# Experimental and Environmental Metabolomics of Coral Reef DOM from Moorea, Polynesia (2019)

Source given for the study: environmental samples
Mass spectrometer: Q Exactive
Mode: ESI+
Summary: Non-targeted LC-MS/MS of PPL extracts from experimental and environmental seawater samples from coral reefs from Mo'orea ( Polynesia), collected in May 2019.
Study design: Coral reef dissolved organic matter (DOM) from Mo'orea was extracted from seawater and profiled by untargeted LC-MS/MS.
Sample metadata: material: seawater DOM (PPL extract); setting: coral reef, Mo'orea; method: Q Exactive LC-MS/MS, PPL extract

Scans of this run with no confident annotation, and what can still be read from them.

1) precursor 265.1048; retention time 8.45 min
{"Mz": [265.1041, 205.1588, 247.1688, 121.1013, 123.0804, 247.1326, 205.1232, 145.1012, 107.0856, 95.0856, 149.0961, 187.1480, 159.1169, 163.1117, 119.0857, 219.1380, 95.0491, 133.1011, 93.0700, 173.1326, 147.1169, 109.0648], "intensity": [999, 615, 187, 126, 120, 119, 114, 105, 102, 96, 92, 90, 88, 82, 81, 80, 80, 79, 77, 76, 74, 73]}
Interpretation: Best ion formula, uncertain: C12H18NaO5+. (p = 0.55).
Peak formulas, by exact mass: 93.0700 = C7H9+ | 95.0491 = C6H7O+ | 95.0856 = C7H11+ | 107.0856 = C8H11+ | 109.0648 = C7H9O+ | 119.0857 = C9H11+ | 121.1013 = C9H13+ | 123.0804 = C8H11O+ | 133.1011 = C10H13+ | 145.1012 = C11H13+ | 147.1169 = C11H15+ | 149.0961 = C10H13O+ | 163.1117 = C11H15O+ | 265.1041 = precursor

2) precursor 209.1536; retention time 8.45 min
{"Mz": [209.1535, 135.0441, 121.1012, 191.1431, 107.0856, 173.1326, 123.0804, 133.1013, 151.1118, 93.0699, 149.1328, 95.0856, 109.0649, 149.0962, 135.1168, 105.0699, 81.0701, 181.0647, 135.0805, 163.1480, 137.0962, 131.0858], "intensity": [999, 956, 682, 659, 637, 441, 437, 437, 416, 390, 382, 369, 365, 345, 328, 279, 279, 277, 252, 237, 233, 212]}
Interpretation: The ion is C13H21O2+. (p = 1.00).
Peak formulas, by exact mass: 81.0701 = C6H9+ | 93.0699 = C7H9+ | 95.0856 = C7H11+ | 105.0699 = C8H9+ | 107.0856 = C8H11+ | 109.0649 = C7H9O+ | 121.1012 = C9H13+ loss of C4H8O2 | 123.0804 = C8H11O+ loss of C5H10O | 131.0858 = C10H11+ loss of C3H10O2 | 133.1013 = C10H13+ loss of C3H8O2 | 135.0805 = C9H11O+ loss of C4H10O | 135.1168 = C10H15+ loss of C3H6O2 | 137.0962 = C9H13O+ loss of C4H8O | 149.0962 = C10H13O+ loss of C3H8O | 149.1328 = C11H17+ loss of C2H4O2 | 151.1118 = C10H15O+ loss of C3H6O | 163.1480 = C12H19+ loss of CH2O2 | 173.1326 = C13H17+ loss of 2 H2O | 191.1431 = C13H19O+ loss of H2O | 209.1535 = precursor
Chance of each structure for C13H20O2 [M+H]+: CC(=O)C=CC12OC1(C)CCCC2(C)C: 11% | 3,3,5-trimethyl-4-[(E)-3-oxobut-1-enyl]cyclohexan-1-one, CC(=O)C=CC1C(C)CC(=O)CC1(C)C: 3% | none of these: 86%

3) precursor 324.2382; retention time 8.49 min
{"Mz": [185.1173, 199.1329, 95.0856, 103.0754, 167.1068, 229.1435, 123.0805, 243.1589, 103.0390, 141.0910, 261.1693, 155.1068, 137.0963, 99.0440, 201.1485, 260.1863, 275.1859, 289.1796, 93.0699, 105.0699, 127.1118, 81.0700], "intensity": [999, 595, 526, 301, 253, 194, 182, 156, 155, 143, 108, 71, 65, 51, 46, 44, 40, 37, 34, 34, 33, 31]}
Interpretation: Ion C15H34NO6+, likely [M+NH4]+ of C15H30O6; structure open. (p = 0.90).
Peak formulas, by exact mass: 95.0856 = C7H11+ | 99.0440 = C5H7O2+ | 103.0390 = C4H7O3+ | 103.0754 = C5H11O2+ | 123.0805 = C8H11O+ | 137.0963 = C9H13O+ | 141.0910 = C8H13O2+ | 155.1068 = C9H15O2+ | 167.1068 = C10H15O2+ | 229.1435 = C12H21O4+ loss of C3H13NO2 | 243.1589 = C13H23O4+ loss of C2H11NO2 | 260.1863 = C13H26NO4+ loss of C2H8O2 | 261.1693 = C13H25O5+ loss of C2H9NO | 275.1859 = C14H27O5+ loss of CH7NO

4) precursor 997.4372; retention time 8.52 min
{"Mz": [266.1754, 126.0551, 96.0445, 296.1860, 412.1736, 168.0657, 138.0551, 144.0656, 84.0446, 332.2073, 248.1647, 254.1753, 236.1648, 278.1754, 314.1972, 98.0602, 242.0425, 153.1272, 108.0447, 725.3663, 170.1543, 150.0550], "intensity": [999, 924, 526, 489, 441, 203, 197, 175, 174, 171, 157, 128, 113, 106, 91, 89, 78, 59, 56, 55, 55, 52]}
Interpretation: Fragments with one fitting formula: 170.1543 C10H20NO+, 168.0657 C8H10NO3+, 153.1272 C10H17O+, 144.0656 C6H10NO3+, 138.0551 C7H8NO2+, 126.0551 C6H8NO2+, 108.0447 C6H6NO+, 98.0602 C5H8NO+, 96.0445 C5H6NO+, 84.0446 C4H6NO+.

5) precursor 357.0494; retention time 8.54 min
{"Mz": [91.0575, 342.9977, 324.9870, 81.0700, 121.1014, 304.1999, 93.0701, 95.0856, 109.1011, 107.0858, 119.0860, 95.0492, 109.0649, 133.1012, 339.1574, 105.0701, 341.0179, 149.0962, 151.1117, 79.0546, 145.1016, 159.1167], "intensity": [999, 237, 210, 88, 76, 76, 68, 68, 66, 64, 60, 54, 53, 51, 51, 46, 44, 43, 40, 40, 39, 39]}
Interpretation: Fragments with one fitting formula: 133.1012 C10H13+, 121.1014 C9H13+, 119.0860 C9H11+, 109.1011 C8H13+, 109.0649 C7H9O+, 107.0858 C8H11+, 95.0856 C7H11+, 95.0492 C6H7O+, 93.0701 C7H9+, 81.0700 C6H9+. Ranked ion formulas (unconfirmed): C15H18ClN2O2S2+ (score 0.17, explains 76%).

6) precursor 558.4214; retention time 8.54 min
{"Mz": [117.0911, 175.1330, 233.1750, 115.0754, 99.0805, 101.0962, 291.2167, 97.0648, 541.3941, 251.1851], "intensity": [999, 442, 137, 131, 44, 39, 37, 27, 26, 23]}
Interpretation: Tentatively PPG (9), CC(O)COC(C)COC(C)COC(C)COC(C)COC(C)COC(C)COC(C)COC(C)CO (C27H56O10, [M+NH4]+). Likely class: Organooxygen compounds. (p = 0.67).
Peak formulas, by exact mass: 99.0805 = C6H11O+ | 115.0754 = C6H11O2+ | 117.0911 = C6H13O2+ | 175.1330 = C9H19O3+ | 233.1750 = C12H25O4+
Chance of each structure for C27H56O10 [M+NH4]+: PPG (9), CC(O)COC(C)COC(C)COC(C)COC(C)COC(C)COC(C)COC(C)COC(C)CO: 67% | none of these: 33%

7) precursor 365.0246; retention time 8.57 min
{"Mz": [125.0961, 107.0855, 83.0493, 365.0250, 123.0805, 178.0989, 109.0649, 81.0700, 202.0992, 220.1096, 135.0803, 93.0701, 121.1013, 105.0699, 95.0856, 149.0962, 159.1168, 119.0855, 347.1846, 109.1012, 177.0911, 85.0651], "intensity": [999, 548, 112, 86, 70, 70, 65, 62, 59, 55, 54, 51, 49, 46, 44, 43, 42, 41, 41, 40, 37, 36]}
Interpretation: Fragments with one fitting formula: 135.0803 C9H11O+, 125.0961 C8H13O+, 123.0805 C8H11O+, 109.0649 C7H9O+, 107.0855 C8H11+, 93.0701 C7H9+, 83.0493 C5H7O+, 81.0700 C6H9+. Ranked ion formulas (unconfirmed): C14H14BrN4O3+ (score 0.38, explains 89%); C17H14ClO5S+ (score 0.23, explains 89%).

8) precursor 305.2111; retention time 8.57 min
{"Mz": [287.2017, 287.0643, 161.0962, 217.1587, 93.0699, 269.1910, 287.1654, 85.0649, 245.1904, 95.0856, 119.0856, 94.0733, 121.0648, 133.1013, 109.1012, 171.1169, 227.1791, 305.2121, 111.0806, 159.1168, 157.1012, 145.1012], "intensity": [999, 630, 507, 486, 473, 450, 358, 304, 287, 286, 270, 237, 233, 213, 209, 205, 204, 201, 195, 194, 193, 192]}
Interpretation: Ion C19H29O3+, likely [M+H]+ of C19H28O3; structure open. (p = 0.90).
Peak formulas, by exact mass: 85.0649 = C5H9O+ | 93.0699 = C7H9+ | 95.0856 = C7H11+ | 109.1012 = C8H13+ | 111.0806 = C7H11O+ | 119.0856 = C9H11+ | 121.0648 = C8H9O+ | 133.1013 = C10H13+ | 145.1012 = C11H13+ | 157.1012 = C12H13+ | 159.1168 = C12H15+ | 161.0962 = C11H13O+ | 171.1169 = C13H15+ | 217.1587 = C15H21O+ loss of C4H8O2 | 227.1791 = C17H23+ loss of C2H6O3 | 245.1904 = C17H25O+ loss of C2H4O2 | 269.1910 = C19H25O+ loss of 2 H2O | 305.2121 = precursor
Chance of each structure for C19H28O3 [M+H]+: 11-Ketoandrosterone, CC12CC(=O)C3C(CCC4CC(O)CCC43C)C1CCC2=O: 14% | OC12OC34CCCCC3CC13CCC2CC1CCCCC13O4: 5% | none of these: 81%

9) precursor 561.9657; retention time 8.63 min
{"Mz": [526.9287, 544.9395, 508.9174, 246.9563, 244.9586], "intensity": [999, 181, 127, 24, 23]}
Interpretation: Reads as inorganic or metal-containing ion. (p = 0.80)

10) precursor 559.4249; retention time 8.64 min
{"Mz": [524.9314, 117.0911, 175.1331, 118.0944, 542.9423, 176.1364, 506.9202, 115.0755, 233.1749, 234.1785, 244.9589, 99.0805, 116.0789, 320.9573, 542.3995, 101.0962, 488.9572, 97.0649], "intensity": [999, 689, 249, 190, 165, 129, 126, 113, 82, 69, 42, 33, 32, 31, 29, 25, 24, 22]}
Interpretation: The ion is C27H60NO10+. The selected precursor is its M+1 isotope peak.

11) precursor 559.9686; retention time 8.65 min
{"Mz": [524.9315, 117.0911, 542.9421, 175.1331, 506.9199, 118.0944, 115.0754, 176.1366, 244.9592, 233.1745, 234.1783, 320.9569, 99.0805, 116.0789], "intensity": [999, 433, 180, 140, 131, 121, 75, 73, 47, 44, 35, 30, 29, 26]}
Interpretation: Reads as inorganic or metal-containing ion. (p = 0.80)

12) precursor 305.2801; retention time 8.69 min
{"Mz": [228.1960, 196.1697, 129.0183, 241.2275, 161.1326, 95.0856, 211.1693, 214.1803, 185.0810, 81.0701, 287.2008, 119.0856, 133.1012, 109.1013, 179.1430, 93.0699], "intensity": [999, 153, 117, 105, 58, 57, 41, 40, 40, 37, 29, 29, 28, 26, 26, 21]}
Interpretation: Best ion formula, uncertain: C16H37N2O3+. Another ion of the same compound would help confirm this. (p = 0.59).
Peak formulas, by exact mass: 95.0856 = C7H11+ | 161.1326 = C12H17+ | 228.1960 = C13H26NO2+ loss of C3H11NO | 241.2275 = C14H29N2O+ loss of C2H8O2

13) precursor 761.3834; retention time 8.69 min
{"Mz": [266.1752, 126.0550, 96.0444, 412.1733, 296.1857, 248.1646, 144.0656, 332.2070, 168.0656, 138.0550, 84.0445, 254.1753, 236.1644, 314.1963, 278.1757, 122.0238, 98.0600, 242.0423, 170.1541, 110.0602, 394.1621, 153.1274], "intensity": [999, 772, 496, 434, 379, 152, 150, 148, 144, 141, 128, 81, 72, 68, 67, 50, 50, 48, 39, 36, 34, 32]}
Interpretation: Fragments with one fitting formula: 168.0656 C8H10NO3+, 144.0656 C6H10NO3+, 138.0550 C7H8NO2+, 126.0550 C6H8NO2+, 96.0444 C5H6NO+, 84.0445 C4H6NO+.

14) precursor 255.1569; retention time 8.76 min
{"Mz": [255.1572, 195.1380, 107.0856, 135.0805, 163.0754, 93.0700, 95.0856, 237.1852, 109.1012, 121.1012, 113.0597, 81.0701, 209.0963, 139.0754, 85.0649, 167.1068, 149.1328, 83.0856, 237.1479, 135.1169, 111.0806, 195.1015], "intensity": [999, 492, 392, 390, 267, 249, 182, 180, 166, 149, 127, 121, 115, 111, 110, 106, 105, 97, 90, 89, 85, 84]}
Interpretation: Ion C12H24NaO4+, likely [M+Na]+ of C12H24O4; structure open. (p = 0.72).
Peak formulas, by exact mass: 81.0701 = C6H9+ | 83.0856 = C6H11+ | 85.0649 = C5H9O+ | 93.0700 = C7H9+ | 95.0856 = C7H11+ | 107.0856 = C8H11+ | 109.1012 = C8H13+ | 111.0806 = C7H11O+ | 113.0597 = C6H9O2+ | 121.1012 = C9H13+ | 135.0805 = C9H11O+ | 135.1169 = C10H15+ | 139.0754 = C8H11O2+ | 149.1328 = C11H17+ | 167.1068 = C10H15O2+ loss of C2H9NaO2 | 195.1380 = C12H19O2+ loss of H5NaO2 | 255.1572 = precursor

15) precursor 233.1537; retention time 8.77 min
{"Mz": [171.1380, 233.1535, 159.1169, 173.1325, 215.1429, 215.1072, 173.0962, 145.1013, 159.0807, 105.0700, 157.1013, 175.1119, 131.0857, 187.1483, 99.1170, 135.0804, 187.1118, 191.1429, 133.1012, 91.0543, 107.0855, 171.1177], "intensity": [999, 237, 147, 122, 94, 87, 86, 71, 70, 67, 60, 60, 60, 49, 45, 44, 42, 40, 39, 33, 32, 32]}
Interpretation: The ion is C15H21O2+.

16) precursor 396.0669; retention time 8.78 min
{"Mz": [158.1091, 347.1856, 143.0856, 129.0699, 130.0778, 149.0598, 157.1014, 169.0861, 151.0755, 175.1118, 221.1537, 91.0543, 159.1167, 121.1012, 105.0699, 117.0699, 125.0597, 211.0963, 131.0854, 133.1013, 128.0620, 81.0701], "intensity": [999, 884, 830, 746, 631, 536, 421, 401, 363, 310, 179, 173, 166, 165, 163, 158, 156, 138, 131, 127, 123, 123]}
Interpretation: Fragments with one fitting formula: 169.0861 C9H13O3+, 159.1167 C12H15+, 157.1014 C12H13+, 151.0755 C9H11O2+, 143.0856 C11H11+, 133.1013 C10H13+, 131.0854 C10H11+, 129.0699 C10H9+, 125.0597 C7H9O2+, 121.1012 C9H13+, 117.0699 C9H9+, 105.0699 C8H9+, 91.0543 C7H7+, 81.0701 C6H9+.

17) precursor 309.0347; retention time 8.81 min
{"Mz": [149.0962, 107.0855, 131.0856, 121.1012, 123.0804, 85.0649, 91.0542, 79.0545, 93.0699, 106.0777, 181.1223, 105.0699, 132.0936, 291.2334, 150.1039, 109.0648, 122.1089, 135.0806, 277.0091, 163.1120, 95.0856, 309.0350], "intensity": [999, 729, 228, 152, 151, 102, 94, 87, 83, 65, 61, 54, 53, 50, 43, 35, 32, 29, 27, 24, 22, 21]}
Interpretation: Fragments with one fitting formula: 107.0855 C8H11+, 105.0699 C8H9+, 93.0699 C7H9+, 91.0542 C7H7+, 85.0649 C5H9O+, 79.0545 C6H7+. Ranked ion formulas (unconfirmed): C15H14ClO3S+ (score 0.13, explains 90%).

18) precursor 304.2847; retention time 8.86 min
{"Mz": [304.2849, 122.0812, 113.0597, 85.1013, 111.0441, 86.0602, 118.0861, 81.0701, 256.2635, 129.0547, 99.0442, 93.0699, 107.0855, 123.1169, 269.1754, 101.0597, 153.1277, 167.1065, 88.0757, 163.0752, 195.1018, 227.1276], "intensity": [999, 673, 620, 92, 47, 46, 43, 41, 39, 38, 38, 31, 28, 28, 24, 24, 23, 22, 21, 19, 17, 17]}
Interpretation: Best ion formula, uncertain: C17H38NO3+. (p = 0.55).
Peak formulas, by exact mass: 81.0701 = C6H9+ | 85.1013 = C6H13+ | 86.0602 = C4H8NO+ | 93.0699 = C7H9+ | 99.0442 = C5H7O2+ | 107.0855 = C8H11+ | 113.0597 = C6H9O2+ | 118.0861 = C5H12NO2+ | 122.0812 = C4H12NO3+ | 123.1169 = C9H15+ | 256.2635 = C16H34NO+ loss of CH4O2 | 304.2849 = precursor
Chance of each structure for C17H37NO3 [M+H]+: N,N-bis(2-hydroxyethyl)tridecan-1-amine oxide, CCCCCCCCCCCCC[N+]([O-])(CCO)CCO: 44% | none of these: 56%

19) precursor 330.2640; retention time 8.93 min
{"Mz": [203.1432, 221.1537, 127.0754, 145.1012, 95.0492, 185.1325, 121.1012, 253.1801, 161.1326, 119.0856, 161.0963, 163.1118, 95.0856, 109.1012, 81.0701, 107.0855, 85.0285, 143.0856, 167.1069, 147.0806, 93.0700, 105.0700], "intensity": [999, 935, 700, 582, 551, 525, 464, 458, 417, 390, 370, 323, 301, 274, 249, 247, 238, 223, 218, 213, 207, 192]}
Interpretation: Ion C18H36NO4+, likely [M+NH4]+ of C18H32O4; structure open. A better scan would help confirm this. (p = 0.84).
Peak formulas, by exact mass: 81.0701 = C6H9+ | 85.0285 = C4H5O2+ | 93.0700 = C7H9+ | 95.0492 = C6H7O+ | 95.0856 = C7H11+ | 105.0700 = C8H9+ | 107.0855 = C8H11+ | 109.1012 = C8H13+ | 119.0856 = C9H11+ | 121.1012 = C9H13+ | 127.0754 = C7H11O2+ | 143.0856 = C11H11+ | 145.1012 = C11H13+ | 147.0806 = C10H11O+ | 161.0963 = C11H13O+ | 161.1326 = C12H17+ | 163.1118 = C11H15O+ | 167.1069 = C10H15O2+ | 253.1801 = C15H25O3+ loss of C3H11NO

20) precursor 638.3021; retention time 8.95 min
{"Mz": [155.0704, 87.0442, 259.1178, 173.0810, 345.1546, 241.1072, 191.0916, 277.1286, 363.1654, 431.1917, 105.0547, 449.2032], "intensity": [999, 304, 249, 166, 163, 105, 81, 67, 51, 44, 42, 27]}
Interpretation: [M+NH4]+ of C28H44O15, probably CC(O)CC(=O)OC(C)CC(=O)OC(C)CC(=O)OC(C)CC(=O)OC(C)CC(=O)OC(C)CC(=O)OC(C)CC(=O)O. Likely class: Carboxylic acids and derivatives. (p = 0.75).
Peak formulas, by exact mass: 87.0442 = C4H7O2+ | 105.0547 = C4H9O3+ | 155.0704 = C8H11O3+ | 173.0810 = C8H13O4+ | 191.0916 = C8H15O5+ | 241.1072 = C12H17O5+ | 259.1178 = C12H19O6+ | 277.1286 = C12H21O7+ | 345.1546 = C16H25O8+ | 363.1654 = C16H27O9+ | 431.1917 = C20H31O10+
Chance of each structure for C28H44O15 [M+NH4]+: CC(O)CC(=O)OC(C)CC(=O)OC(C)CC(=O)OC(C)CC(=O)OC(C)CC(=O)OC(C)CC(=O)OC(C)CC(=O)O: 75% | none of these: 25%

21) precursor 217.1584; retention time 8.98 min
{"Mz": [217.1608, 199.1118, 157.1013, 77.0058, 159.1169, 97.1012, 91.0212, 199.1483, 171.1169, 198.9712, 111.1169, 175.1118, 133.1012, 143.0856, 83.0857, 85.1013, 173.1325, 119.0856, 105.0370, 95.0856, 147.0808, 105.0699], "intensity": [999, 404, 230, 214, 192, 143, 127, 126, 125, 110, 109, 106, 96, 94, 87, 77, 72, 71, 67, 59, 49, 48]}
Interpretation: Losses from the precursor: H2O to 199.1483, C3H6 to 175.1118, C2H6O to 171.1169. Fragments with one fitting formula: 173.1325 C13H17+, 171.1169 C13H15+, 159.1169 C12H15+, 157.1013 C12H13+, 143.0856 C11H11+, 133.1012 C10H13+, 119.0856 C9H11+, 111.1169 C8H15+, 105.0699 C8H9+, 97.1012 C7H13+, 95.0856 C7H11+, 85.1013 C6H13+, 83.0857 C6H11+.

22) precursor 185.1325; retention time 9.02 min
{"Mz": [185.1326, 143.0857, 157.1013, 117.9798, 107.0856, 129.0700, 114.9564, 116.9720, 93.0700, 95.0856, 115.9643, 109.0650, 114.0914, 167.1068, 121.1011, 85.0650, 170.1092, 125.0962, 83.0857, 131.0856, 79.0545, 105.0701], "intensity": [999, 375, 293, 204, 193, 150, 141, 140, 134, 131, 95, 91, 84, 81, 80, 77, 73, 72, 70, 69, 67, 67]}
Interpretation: Best ion formula, uncertain: C14H17+. (p = 0.90).
Peak formulas, by exact mass: 79.0545 = C6H7+ | 83.0857 = C6H11+ | 93.0700 = C7H9+ loss of C7H8 | 95.0856 = C7H11+ loss of C7H6 | 105.0701 = C8H9+ loss of C6H8 | 107.0856 = C8H11+ loss of C6H6 | 121.1011 = C9H13+ loss of C5H4 | 129.0700 = C10H9+ loss of C4H8 | 131.0856 = C10H11+ loss of C4H6 | 143.0857 = C11H11+ loss of C3H6 | 157.1013 = C12H13+ loss of C2H4 | 170.1092 = C13H14+• | 185.1326 = precursor
